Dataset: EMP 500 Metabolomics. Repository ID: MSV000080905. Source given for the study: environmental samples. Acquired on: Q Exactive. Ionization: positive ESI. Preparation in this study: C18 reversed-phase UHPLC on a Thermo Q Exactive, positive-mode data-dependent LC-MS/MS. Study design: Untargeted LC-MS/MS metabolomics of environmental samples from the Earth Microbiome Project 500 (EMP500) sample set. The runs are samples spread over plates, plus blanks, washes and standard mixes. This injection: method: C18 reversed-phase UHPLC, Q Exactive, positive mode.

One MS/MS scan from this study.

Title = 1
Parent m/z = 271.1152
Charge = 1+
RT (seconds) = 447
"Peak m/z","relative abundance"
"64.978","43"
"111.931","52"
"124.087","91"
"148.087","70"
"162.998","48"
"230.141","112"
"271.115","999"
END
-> Likely inorganic or metal-containing ion. This scan alone may not settle the call.
